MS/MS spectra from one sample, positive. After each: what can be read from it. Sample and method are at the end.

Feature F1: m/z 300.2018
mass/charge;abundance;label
55.055;0.08;C4H7+
57.070;0.09;C4H9+
59.935;0.05;
62.888;0.06;
66.928;0.06;
81.070;0.11;C6H9+
87.045;0.08;C4H7O2+
89.060;1.00;C4H9O2+
91.055;0.15;C7H7+
91.858;0.07;
133.086;0.16;C6H13O3+
-> Likely Hexaethylene glycol, OCCOCCOCCOCCOCCOCCO or a close isomer (C12H26O7, [M+NH4]+). Class: Organooxygen compounds. Estimated probability 0.86. Elutes at 25.7 min.
Chance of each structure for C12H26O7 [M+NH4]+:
0.43 Hexaethylene glycol, OCCOCCOCCOCCOCCOCCO
0.57 none of these

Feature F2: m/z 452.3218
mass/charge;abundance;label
55.018;0.05;C3H3O+
55.055;0.68;C4H7+
57.071;0.58;C4H9+ (piece *CCCC)
67.055;0.28;C5H7+
69.034;0.07;C4H5O+
77.897;0.05;
79.055;0.05;C6H7+
83.050;0.55;C5H7O+
89.060;1.00;C4H9O2+
91.055;0.17;C7H7+
93.034;0.05;C6H5O+
99.044;0.18;C5H7O2+
101.096;0.10;C6H13O+ (piece *CCOCCCC)
107.070;0.23;C4H11O3+
107.086;0.07;C8H11+
111.045;0.43;C6H7O2+
113.060;0.26;C6H9O2+
119.086;0.22;C9H11+
127.076;0.08;C7H11O2+
129.055;0.05;C6H9O3+
145.123;0.06;C8H17O2+ (piece *CCOCCOCCCC)
155.070;0.77;C8H11O3+
163.133;0.10;C8H19O3+ (piece *OCCOCCOCCCC)
171.169;0.05;
312.870;0.05;
438.471;0.06;
-> [M+NH4]+ of C22H42O8, probably Bis[2-(2-butoxyethoxy)ethyl] hexandioate, CCCCOCCOCCOC(=O)CCCCC(=O)OCCOCCOCCCC. Estimated probability 0.75. Elutes at 25.7 min.
Chance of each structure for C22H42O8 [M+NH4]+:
0.75 Bis[2-(2-butoxyethoxy)ethyl] hexandioate, CCCCOCCOCCOC(=O)CCCCC(=O)OCCOCCOCCCC
0.25 none of these

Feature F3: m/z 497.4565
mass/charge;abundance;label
53.003;0.09;C3HO+
55.055;0.35;C4H7+
55.057;0.05;
57.071;1.00;C4H9+
59.063;0.04;
71.086;0.44;C5H11+
83.050;0.14;C5H7O+
85.101;0.11;C6H13+
101.060;0.38;C5H9O2+
129.055;0.06;C6H9O3+
257.958;0.06;
278.057;0.07;
284.078;0.05;
390.452;0.06;
-> Ion formula probably C31H61O4+. Class: Fatty Acyls. Estimated probability 0.81. Elutes at 25.8 min.

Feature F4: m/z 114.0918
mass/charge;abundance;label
53.003;0.03;C3HO+ (C3H11N lost)
55.018;0.03;C3H3O+ (C3H9N lost)
55.055;0.32;C4H7+ (C2H5NO lost)
56.050;0.04;C3H6N+ (C3H6O lost)
60.045;0.07;C2H6NO+ (C4H6 lost)
62.095;0.03;
67.055;0.06;C5H7+ (CH5NO lost)
69.071;0.32;C5H9+ (CH3NO lost)
72.081;0.19;C4H10N+ (C2H2O lost)
73.065;0.09;C4H9O+ (C2H3N lost)
74.060;0.16;C3H8NO+ (C3H4 lost)
79.054;0.23;C6H7+ (H2O + NH3 lost)
84.081;0.08;C5H10N+ (CH2O lost)
91.052;0.04;
91.058;0.15;
96.081;0.07;C6H10N+ (H2O lost)
114.092;1.00;precursor
-> C6H12NO+; most likely C6H11NO as [M+H]+. No structure assigned. Estimated probability 0.80. Elutes at 25.8 min.
Chance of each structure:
0.49 Caprolactam, OC1=NCCCCC1 as [M+H]+
0.05 beta-Homovaline, CC(C)C(N)CC(=O)O as [M+H-H2O]+
0.46 none of these

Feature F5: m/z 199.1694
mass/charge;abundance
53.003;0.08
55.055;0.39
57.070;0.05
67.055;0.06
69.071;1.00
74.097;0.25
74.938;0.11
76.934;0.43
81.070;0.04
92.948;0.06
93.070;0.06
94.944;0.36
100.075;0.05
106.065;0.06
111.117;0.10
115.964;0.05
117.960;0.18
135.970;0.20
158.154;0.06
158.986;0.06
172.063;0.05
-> Ion formula probably C12H23O2+. This spectrum alone may not be enough to confirm it. Much of the strong signal is not assigned to this ion. Elutes at 25.8 min.

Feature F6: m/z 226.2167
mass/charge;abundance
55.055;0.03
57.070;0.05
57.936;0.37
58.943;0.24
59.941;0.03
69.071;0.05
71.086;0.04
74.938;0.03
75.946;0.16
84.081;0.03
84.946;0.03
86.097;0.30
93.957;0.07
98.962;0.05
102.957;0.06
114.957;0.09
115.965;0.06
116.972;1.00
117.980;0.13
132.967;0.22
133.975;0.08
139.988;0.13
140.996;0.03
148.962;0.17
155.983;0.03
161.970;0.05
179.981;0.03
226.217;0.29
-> Ion formula probably C14H28NO+. This spectrum alone may not be enough to confirm it. Much of the strong signal is not assigned to this ion. Elutes at 25.8 min.

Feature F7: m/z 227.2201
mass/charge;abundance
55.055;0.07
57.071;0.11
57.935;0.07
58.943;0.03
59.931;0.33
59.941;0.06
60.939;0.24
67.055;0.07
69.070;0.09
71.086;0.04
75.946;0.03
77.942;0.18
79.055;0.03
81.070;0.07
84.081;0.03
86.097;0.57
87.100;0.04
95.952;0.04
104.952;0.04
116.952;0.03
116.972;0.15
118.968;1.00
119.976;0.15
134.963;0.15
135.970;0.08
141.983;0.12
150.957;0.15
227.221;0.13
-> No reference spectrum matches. No formula scored well. Elutes at 25.8 min.

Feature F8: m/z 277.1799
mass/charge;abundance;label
53.003;0.03;
57.071;0.95;C4H9+
79.055;0.03;
91.054;0.08;C7H7+
119.086;0.02;
163.075;0.02;
176.143;0.03;
179.107;0.27;C11H15O2+ (C6H10O lost)
217.160;0.02;
219.138;0.02;
235.146;0.04;
235.170;1.00;C15H23O2+ (C2H2O lost)
236.173;0.09;
277.180;0.23;precursor
-> Tentatively (2,6-ditert-butyl-4-formylphenyl) acetate, CC(=O)Oc1c(C(C)(C)C)cc(C=O)cc1C(C)(C)C or a related isomer (C17H24O3, [M+H]+). Estimated probability 0.50. Elutes at 25.9 min.
Chance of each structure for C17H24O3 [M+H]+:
0.38 (2,6-ditert-butyl-4-formylphenyl) acetate, CC(=O)Oc1c(C(C)(C)C)cc(C=O)cc1C(C)(C)C
0.05 (2,4-ditert-butyl-6-formylphenyl) acetate, CC(=O)Oc1c(C=O)cc(C(C)(C)C)cc1C(C)(C)C
0.03 (3,6-ditert-butyl-2-formylphenyl) acetate, CC(=O)Oc1c(C(C)(C)C)ccc(C(C)(C)C)c1C=O
0.03 CC(=O)OC=C1C=C(C(C)(C)C)C(=O)C(C(C)(C)C)=C1
0.51 none of these

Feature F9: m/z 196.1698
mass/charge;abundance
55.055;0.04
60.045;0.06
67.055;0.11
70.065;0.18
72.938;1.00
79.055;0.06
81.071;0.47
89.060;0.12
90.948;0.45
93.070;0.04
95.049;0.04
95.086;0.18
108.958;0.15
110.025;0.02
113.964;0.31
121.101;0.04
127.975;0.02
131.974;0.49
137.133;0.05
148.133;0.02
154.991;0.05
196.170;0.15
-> Ion formula probably C12H22NO+. This spectrum alone may not be enough to confirm it. Much of the strong signal is not assigned to this ion. Elutes at 25.9 min.

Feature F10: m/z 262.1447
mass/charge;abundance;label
67.055;0.02;
91.054;0.04;C7H7+
95.085;0.02;
105.070;0.03;
117.070;0.09;C9H9+
119.085;0.02;
131.073;0.04;
144.081;0.05;C10H10N+
145.065;0.09;C10H9O+
145.089;0.05;
146.096;0.05;C10H12N+
160.112;0.04;
172.076;0.04;
173.084;0.05;
186.091;0.20;C12H12NO+ (C3H8O2 lost)
187.100;0.34;C12H13NO+•
188.106;0.03;
202.124;0.03;
203.130;0.19;C13H17NO+•
206.081;0.03;
215.841;0.03;
232.096;0.21;C13H14NO3+ (C2H6 lost)
246.113;1.00;C14H16NO3+ (CH4 lost)
247.119;0.22;
262.144;0.93;precursor
-> Ion formula probably C15H20NO3+. This scan alone may not settle the call. Estimated probability 0.72. Elutes at 25.9 min.

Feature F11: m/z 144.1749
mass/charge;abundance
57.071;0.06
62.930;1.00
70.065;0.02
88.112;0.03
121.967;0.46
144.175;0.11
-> Ion formula probably C9H22N+. Much of the strong signal is not assigned to this ion. Elutes at 25.9 min.

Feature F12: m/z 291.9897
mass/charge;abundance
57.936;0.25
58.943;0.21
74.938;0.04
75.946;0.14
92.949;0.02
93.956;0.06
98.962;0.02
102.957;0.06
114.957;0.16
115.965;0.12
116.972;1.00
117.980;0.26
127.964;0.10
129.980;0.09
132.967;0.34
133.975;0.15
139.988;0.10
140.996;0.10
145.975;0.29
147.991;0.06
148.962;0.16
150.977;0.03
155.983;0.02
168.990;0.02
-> Reads as inorganic or metal-containing ion. Estimated probability 0.80. Elutes at 25.9 min.

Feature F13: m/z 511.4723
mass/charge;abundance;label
53.003;0.11;C3HO+
55.055;0.33;C4H7+
57.071;1.00;C4H9+
59.050;0.05;C3H7O+
71.086;0.62;C5H11+
83.049;0.13;C5H7O+
85.101;0.26;C6H13+
101.060;0.22;C5H9O2+
129.054;0.08;C6H9O3+
165.216;0.05;
213.122;0.06;
-> Ion formula probably C32H63O4+. Estimated probability 0.75. Elutes at 25.9 min.

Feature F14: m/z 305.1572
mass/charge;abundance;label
58.066;0.23;
81.070;0.05;C6H9+
91.055;1.00;C7H7+
92.058;0.06;
205.815;0.06;
212.237;0.09;
222.228;0.06;
305.157;0.82;precursor
-> Tentatively Hexaethylene glycol, OCCOCCOCCOCCOCCOCCO or a related isomer (C12H26O7, [M+Na]+). Another ion of the same compound would help confirm this. Estimated probability 0.56. Elutes at 25.9 min.

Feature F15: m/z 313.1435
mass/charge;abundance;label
55.055;0.02;
57.070;0.03;
60.081;0.02;
65.039;0.22;C5H5+
67.055;0.04;
81.070;0.03;
91.055;1.00;C7H7+
92.058;0.03;
95.086;0.03;
112.077;0.02;
121.029;0.03;
149.024;0.19;C8H5O3+
171.938;0.02;
251.742;0.02;
275.106;0.02;
-> Tentatively Benzyl butyl phthalate, CCCCOC(=O)c1ccccc1C(=O)OCc1ccccc1 or a related isomer (C19H20O4, [M+H]+). Class: Benzene and substituted derivatives. Estimated probability 0.59. Elutes at 26.0 min.
Chance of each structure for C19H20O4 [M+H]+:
0.20 Benzyl butyl phthalate, CCCCOC(=O)c1ccccc1C(=O)OCc1ccccc1
0.80 none of these

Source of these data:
MS platform: Thermo-Fisher Q-Orbitrap MS/MS
Preparation in this study: UHPLC-Q-Exactive Orbitrap MS/MS of Chinese medicine extracts.
Project: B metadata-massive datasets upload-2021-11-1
